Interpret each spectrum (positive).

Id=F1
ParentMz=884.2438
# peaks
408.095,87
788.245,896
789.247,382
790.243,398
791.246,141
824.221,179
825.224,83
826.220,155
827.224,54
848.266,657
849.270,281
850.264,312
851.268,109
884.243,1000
Neutral losses: HCl to 848.266, C2H4O2 to 824.221. Formula: undetermined. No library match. Eluted at 4.0 min.

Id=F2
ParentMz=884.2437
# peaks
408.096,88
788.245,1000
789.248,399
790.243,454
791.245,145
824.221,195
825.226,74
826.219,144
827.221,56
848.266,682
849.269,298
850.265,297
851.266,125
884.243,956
Neutral losses: HCl to 848.266, C2H4O2 to 824.221. Formula: undetermined. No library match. Eluted at 4.0 min.

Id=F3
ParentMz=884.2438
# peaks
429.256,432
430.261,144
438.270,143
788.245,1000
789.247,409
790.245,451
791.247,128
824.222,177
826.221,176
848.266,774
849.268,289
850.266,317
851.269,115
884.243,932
Neutral losses: HCl to 848.266, C2H4O2 to 824.222. Formula: undetermined. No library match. Eluted at 4.0 min.

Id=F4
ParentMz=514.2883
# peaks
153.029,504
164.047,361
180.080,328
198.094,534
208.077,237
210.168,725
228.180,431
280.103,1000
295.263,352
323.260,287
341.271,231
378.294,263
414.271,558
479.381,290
By mass alone: 153.029 C6H5N2O3+. Formula: undetermined. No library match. Eluted at 4.0 min.

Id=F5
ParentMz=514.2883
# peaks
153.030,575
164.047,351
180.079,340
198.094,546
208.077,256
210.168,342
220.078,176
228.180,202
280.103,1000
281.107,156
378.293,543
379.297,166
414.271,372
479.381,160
By mass alone: 153.030 C6H5N2O3+. Formula: undetermined. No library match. Eluted at 4.1 min.

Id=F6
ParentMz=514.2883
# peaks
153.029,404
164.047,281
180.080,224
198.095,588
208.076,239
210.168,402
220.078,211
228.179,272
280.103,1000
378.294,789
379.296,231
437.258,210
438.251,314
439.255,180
Neutral losses: C2H5NO2 to 439.255. By mass alone: 153.029 C6H5N2O3+. Formula: undetermined. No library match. Eluted at 4.1 min.

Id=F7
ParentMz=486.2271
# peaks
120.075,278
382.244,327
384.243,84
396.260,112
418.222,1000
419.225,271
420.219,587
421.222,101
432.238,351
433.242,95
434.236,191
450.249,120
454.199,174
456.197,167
Neutral losses: CH4O to 454.199, HCl to 450.249. Formula: undetermined. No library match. Eluted at 4.1 min.

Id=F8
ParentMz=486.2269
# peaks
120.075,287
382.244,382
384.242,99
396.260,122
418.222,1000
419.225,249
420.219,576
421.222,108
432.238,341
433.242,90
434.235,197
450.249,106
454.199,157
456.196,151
Neutral losses: CH4O to 454.199, HCl to 450.249. Formula: undetermined. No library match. Eluted at 4.2 min.

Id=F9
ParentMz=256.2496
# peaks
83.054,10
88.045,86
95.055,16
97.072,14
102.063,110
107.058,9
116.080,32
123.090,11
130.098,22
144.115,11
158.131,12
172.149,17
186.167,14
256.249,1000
Formula: undetermined. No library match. Eluted at 4.2 min.

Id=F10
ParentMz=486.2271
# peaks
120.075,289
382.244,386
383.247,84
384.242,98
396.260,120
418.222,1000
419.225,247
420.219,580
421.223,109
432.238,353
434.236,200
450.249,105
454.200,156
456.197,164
Neutral losses: CH4O to 454.200, HCl to 450.249. Formula: undetermined. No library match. Eluted at 4.2 min.

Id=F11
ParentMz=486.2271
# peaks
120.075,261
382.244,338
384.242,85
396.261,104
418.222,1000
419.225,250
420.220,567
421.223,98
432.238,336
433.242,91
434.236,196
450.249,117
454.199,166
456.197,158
Neutral losses: CH4O to 454.199, HCl to 450.249. Formula: undetermined. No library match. Eluted at 4.2 min.

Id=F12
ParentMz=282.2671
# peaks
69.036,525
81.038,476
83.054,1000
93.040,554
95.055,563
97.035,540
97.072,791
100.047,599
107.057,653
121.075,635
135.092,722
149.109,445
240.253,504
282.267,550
Formula: undetermined. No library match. Eluted at 4.4 min.

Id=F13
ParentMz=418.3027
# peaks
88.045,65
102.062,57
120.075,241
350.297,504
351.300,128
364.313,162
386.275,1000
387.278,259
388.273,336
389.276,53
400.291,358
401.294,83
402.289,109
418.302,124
Neutral losses: H2O to 400.291, CH4O to 386.275. Formula: undetermined. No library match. Eluted at 4.4 min.

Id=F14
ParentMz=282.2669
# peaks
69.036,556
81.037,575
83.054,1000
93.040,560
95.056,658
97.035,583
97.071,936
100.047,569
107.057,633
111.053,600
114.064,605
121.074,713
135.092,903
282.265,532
Formula: undetermined. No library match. Eluted at 4.4 min.

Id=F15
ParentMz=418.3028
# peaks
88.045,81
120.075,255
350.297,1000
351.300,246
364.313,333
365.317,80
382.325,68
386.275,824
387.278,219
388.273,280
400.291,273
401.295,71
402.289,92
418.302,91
Neutral losses: H2O to 400.291, CH4O to 386.275. Formula: undetermined. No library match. Eluted at 4.4 min.

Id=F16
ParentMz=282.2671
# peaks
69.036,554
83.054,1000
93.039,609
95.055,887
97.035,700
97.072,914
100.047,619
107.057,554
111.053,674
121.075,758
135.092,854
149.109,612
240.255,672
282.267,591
Neutral losses: C2H2O to 240.255. Formula: undetermined. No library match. Eluted at 4.4 min.

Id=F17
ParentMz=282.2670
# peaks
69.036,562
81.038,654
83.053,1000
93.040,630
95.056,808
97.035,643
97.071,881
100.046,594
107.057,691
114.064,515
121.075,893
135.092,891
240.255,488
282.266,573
Formula: undetermined. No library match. Eluted at 4.4 min.

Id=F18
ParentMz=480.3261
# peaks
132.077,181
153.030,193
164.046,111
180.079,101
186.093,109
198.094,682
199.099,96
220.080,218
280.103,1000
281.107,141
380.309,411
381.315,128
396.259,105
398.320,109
By mass alone: 153.030 C6H5N2O3+. Formula: undetermined. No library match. Eluted at 4.5 min.

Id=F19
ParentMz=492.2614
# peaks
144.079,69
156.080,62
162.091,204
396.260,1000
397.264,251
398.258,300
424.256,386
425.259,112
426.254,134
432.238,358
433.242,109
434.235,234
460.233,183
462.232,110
Neutral losses: CH4O to 460.233, C2H4O2 to 432.238. By mass alone: 156.080 C11H10N+. Formula: undetermined. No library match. Eluted at 4.5 min.

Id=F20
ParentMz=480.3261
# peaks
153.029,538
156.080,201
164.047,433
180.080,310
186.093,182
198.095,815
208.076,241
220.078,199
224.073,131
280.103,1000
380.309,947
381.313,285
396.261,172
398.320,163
By mass alone: 153.029 C6H5N2O3+. Tentative formulas, best first: C26H46N3O3S+ 0.21. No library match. Eluted at 4.5 min.

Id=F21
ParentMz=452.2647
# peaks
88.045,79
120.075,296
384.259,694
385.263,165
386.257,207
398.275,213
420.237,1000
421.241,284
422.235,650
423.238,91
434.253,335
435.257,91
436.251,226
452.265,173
Neutral losses: H2O to 434.253, CH4O to 420.237. Formula: undetermined. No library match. Eluted at 4.6 min.

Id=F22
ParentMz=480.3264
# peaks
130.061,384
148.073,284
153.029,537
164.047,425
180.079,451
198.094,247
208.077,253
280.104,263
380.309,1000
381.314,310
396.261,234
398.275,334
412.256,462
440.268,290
By mass alone: 153.029 C6H5N2O3+. Tentative formulas, best first: C26H46N3O3S+ 0.27. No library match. Eluted at 4.6 min.

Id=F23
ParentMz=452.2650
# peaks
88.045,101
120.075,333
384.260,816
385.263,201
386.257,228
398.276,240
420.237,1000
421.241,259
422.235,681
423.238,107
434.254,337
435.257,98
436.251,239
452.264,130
Neutral losses: H2O to 434.254, CH4O to 420.237. Formula: undetermined. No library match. Eluted at 4.6 min.

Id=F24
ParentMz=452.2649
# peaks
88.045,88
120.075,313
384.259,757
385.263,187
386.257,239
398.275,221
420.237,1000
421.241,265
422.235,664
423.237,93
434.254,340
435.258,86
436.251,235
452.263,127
Neutral losses: H2O to 434.254, CH4O to 420.237. Formula: undetermined. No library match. Eluted at 4.6 min.

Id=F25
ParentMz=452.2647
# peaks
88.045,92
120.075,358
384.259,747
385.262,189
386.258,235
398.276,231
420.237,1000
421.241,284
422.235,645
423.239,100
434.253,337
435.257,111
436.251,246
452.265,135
Neutral losses: H2O to 434.253, CH4O to 420.237. Formula: undetermined. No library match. Eluted at 4.6 min.

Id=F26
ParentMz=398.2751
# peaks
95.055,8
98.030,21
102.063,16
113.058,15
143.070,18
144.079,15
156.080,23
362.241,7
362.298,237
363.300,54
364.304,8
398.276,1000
Neutral losses: HCl to 362.298. By mass alone: 156.080 C11H10N+. Formula: undetermined. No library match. Eluted at 4.7 min.

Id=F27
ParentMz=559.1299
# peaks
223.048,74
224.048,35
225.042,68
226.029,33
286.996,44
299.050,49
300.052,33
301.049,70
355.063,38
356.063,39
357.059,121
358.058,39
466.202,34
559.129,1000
Tentative composition C26H25ClN6NaO3S+. A better scan would help confirm this. Confidence 0.74. Eluted at 5.0 min.
Ranked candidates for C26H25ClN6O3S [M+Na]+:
- N#CCCN(C1CCCC1)S(=O)(=O)c1ccc(Nc2ncc3c(n2)-c2ccc(Cl)cc2NC(=O)C3)cc1: 0.08
- [C-]#[N+]CCN(C1CCCC1)S(=O)(=O)c1ccc(Nc2ncc3c(n2)-c2ccc(Cl)cc2NC(=O)C3)cc1: 0.03
- other: 0.89
Peak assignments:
- m/z 357.059 C22H13O3S+
- m/z 559.129 precursor

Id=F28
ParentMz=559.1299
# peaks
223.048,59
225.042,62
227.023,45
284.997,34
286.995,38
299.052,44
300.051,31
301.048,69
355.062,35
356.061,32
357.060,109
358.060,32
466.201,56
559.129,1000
Tentative composition C26H25ClN6NaO3S+. A better scan would help confirm this. Confidence 0.74. Eluted at 5.0 min.
Ranked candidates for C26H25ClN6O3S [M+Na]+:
- N#CCCN(C1CCCC1)S(=O)(=O)c1ccc(Nc2ncc3c(n2)-c2ccc(Cl)cc2NC(=O)C3)cc1: 0.08
- [C-]#[N+]CCN(C1CCCC1)S(=O)(=O)c1ccc(Nc2ncc3c(n2)-c2ccc(Cl)cc2NC(=O)C3)cc1: 0.03
- other: 0.89
Peak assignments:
- m/z 299.052 C20H11OS+
- m/z 356.061 C18H15ClN3OS+
- m/z 559.129 precursor

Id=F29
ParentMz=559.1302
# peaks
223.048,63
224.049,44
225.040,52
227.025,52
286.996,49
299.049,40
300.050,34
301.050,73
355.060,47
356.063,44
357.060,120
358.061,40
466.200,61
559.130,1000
Tentative composition C26H25ClN6NaO3S+. A better scan would help confirm this. Confidence 0.71. Eluted at 5.0 min.
Ranked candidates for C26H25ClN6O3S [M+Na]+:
- N#CCCN(C1CCCC1)S(=O)(=O)c1ccc(Nc2ncc3c(n2)-c2ccc(Cl)cc2NC(=O)C3)cc1: 0.08
- [C-]#[N+]CCN(C1CCCC1)S(=O)(=O)c1ccc(Nc2ncc3c(n2)-c2ccc(Cl)cc2NC(=O)C3)cc1: 0.03
- other: 0.89

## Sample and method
Organism or sample type: Moorena bouillonii
Acquired on: impact HD
Run details: material: cyanobacterial biomass; shrimp association: shrimp; extract: dichloromethane-methanol (2:1); latitude and longitude as deposited: 16.85 N, 112.35 E; setting: Paracel Islands
Project: Moorena bouillonii extracts
MassIVE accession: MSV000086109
